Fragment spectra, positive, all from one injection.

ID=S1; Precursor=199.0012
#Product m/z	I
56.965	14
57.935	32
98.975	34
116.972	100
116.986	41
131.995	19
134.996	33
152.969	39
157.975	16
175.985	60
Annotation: Likely inorganic or metal-containing ion. Elutes at 260 s.

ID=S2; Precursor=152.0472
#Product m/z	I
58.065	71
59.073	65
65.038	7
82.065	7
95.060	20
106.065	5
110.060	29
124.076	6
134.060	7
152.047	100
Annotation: By mass alone: 58.065 C3H8N+. Formula: undetermined. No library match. Elutes at 277 s.

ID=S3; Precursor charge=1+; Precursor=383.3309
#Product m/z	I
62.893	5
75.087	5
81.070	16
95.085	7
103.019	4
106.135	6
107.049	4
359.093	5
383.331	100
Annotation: Likely formula C27H42O ([M+H]+, ion C27H43O+). Elutes at 304 s.
Structure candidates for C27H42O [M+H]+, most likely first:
  3,5-cholestadien-7-one, CC(C)CCCC(C)C1CCC2C3C(=O)C=C4C=CCCC4(C)C3CCC12C: 0.42
  CC(C)CCCC(C)C1CCC2C3C(C=O)=C4C=CCCC4(C)C3CCC12C: 0.05
  something else: 0.53
Assigned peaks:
  383.331 precursor
  107.049 C7H7O+
  95.085 C7H11+
  81.070 C6H9+

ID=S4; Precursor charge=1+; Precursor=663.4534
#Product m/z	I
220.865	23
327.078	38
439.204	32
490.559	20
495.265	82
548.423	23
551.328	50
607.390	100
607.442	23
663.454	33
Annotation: [M+H]+ of C42H63O4P; probably Tris(2,4-di-tert-butylphenyl)phosphate, CC(C)(C)c1ccc(OP(=O)(Oc2ccc(C(C)(C)C)cc2C(C)(C)C)Oc2ccc(C(C)(C)C)cc2C(C)(C)C)c(C(C)(C)C)c1 or a near isomer. Elutes at 307 s.
Structure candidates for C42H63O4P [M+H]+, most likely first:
  Tris(2,4-di-tert-butylphenyl)phosphate, CC(C)(C)c1ccc(OP(=O)(Oc2ccc(C(C)(C)C)cc2C(C)(C)C)Oc2ccc(C(C)(C)C)cc2C(C)(C)C)c(C(C)(C)C)c1: 0.44
  something else: 0.56
Assigned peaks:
  663.454 precursor
  607.390 C38H56O4P+
  551.328 C34H48O4P+
  495.265 C30H40O4P+
  439.204 C26H32O4P+
  327.078 C18H16O4P+

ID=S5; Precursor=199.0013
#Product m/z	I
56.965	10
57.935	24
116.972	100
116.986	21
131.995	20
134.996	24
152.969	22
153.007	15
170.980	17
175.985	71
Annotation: Likely inorganic or metal-containing ion. Elutes at 315 s.

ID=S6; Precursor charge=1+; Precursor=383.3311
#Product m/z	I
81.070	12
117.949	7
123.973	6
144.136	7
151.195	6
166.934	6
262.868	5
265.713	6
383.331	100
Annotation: The ion is C27H43O+. This scan alone may not settle the call. Elutes at 327 s.

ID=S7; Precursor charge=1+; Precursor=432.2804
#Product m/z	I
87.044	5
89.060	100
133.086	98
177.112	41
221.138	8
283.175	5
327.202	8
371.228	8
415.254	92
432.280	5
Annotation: [M+NH4]+ of C18H38O10, probably Nonaethylene glycol, OCCOCCOCCOCCOCCOCCOCCOCCOCCO. Likely class: Organooxygen compounds. Elutes at 328 s.
Structure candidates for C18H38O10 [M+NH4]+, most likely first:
  Nonaethylene glycol, OCCOCCOCCOCCOCCOCCOCCOCCOCCO: 0.87
  something else: 0.13
Assigned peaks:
  432.280 precursor
  415.254 C18H39O10+
  371.228 C16H35O9+ (piece *OCCOCCOCCOCCOCCOCCOCCOCCO)
  327.202 C14H31O8+ (piece *OCCOCCOCCOCCOCCOCCOCCO)
  283.175 C12H27O7+ (piece *OCCOCCOCCOCCOCCOCCO)
  221.138 C10H21O5+ (piece *CCOCCOCCOCCOCCO)
  177.112 C8H17O4+ (piece *CCOCCOCCOCCO)
  133.086 C6H13O3+ (piece *CCOCCOCCO)
  89.060 C4H9O2+ (piece *CCOCCO)
  87.044 C4H7O2+

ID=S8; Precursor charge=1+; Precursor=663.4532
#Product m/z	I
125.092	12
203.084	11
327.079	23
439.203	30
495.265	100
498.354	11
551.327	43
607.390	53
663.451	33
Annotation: [M+H]+ of C42H63O4P; probably Tris(2,4-di-tert-butylphenyl)phosphate, CC(C)(C)c1ccc(OP(=O)(Oc2ccc(C(C)(C)C)cc2C(C)(C)C)Oc2ccc(C(C)(C)C)cc2C(C)(C)C)c(C(C)(C)C)c1 or a near isomer. Elutes at 331 s.
Structure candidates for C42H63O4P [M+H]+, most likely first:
  Tris(2,4-di-tert-butylphenyl)phosphate, CC(C)(C)c1ccc(OP(=O)(Oc2ccc(C(C)(C)C)cc2C(C)(C)C)Oc2ccc(C(C)(C)C)cc2C(C)(C)C)c(C(C)(C)C)c1: 0.39
  tris(3,5-ditert-butylphenyl) phosphate, CC(C)(C)c1cc(OP(=O)(Oc2cc(C(C)(C)C)cc(C(C)(C)C)c2)Oc2cc(C(C)(C)C)cc(C(C)(C)C)c2)cc(C(C)(C)C)c1: 0.04
  something else: 0.57
Assigned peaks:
  663.451 precursor
  607.390 C38H56O4P+
  551.327 C34H48O4P+
  495.265 C30H40O4P+
  439.203 C26H32O4P+
  327.079 C18H16O4P+
  203.084 C9H16O3P+

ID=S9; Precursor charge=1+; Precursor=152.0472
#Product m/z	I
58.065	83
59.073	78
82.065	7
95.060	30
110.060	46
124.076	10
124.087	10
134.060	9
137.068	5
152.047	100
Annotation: By mass alone: 58.065 C3H8N+. Formula: undetermined. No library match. Elutes at 345 s.

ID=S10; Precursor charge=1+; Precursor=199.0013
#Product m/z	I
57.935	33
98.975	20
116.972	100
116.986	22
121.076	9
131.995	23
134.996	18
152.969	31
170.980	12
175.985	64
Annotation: Likely inorganic or metal-containing ion. Elutes at 368 s.

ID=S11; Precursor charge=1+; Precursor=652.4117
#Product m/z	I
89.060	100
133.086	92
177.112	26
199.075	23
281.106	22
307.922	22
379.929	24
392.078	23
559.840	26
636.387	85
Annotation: Best ion formula, uncertain: C28H62NO15+. Elutes at 378 s.
Assigned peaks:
  199.075 C13H11O2+
  177.112 C8H17O4+
  133.086 C6H13O3+
  89.060 C4H9O2+

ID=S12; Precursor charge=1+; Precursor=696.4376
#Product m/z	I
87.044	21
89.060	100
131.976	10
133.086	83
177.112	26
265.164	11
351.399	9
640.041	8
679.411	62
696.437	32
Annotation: [M+NH4]+ of C30H62O16, probably HO-PEG15-OH, OCCOCCOCCOCCOCCOCCOCCOCCOCCOCCOCCOCCOCCOCCOCCO. Likely class: Organooxygen compounds. Elutes at 385 s.
Structure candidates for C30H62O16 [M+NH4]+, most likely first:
  HO-PEG15-OH, OCCOCCOCCOCCOCCOCCOCCOCCOCCOCCOCCOCCOCCOCCOCCO: 0.85
  something else: 0.15
Assigned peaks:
  696.437 precursor
  679.411 C30H63O16+
  351.399 C25H51+
  265.164 C12H25O6+ (piece *CCOCCOCCOCCOCCOCCO)
  177.112 C8H17O4+ (piece *CCOCCOCCOCCO)
  133.086 C6H13O3+ (piece *CCOCCOCCO)
  89.060 C4H9O2+ (piece *CCOCCO)
  87.044 C4H7O2+

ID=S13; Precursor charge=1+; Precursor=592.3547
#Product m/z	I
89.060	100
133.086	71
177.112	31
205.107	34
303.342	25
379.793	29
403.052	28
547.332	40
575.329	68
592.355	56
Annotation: Losses from the precursor: CH3NO to 547.332. By mass alone: 133.086 C6H13O3+, 89.060 C4H9O2+. Commonly read as 133.086 (polyethylene glycol unit), 89.060 (polyethylene glycol unit), though other structures fit. Formula: undetermined. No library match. Elutes at 393 s.

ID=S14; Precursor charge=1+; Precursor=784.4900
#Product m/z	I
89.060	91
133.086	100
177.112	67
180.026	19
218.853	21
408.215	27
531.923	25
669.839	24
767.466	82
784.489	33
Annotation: Best ion formula, uncertain: C34H74NO18+. Elutes at 398 s.
Assigned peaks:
  784.489 precursor
  408.215 C25H30NO4+
  177.112 C8H17O4+
  133.086 C6H13O3+
  89.060 C4H9O2+

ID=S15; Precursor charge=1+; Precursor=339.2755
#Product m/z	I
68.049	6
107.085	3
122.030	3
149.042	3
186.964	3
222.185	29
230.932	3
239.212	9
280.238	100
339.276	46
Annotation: Likely formula C18H34N4O2 ([M+H]+, ion C18H35N4O2+). Elutes at 399 s.
Assigned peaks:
  339.276 precursor
  280.238 C16H30N3O+
  239.212 C14H27N2O+
  222.185 C14H24NO+
  68.049 C4H6N+

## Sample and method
Acquired on: Orbitrap Fusion Lumos
Run type: blank
Method: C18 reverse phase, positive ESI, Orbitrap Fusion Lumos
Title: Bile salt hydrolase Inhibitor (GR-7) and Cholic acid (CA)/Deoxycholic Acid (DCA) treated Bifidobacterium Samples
Keywords: Bifidobacterium, Bile Acids, GR-7
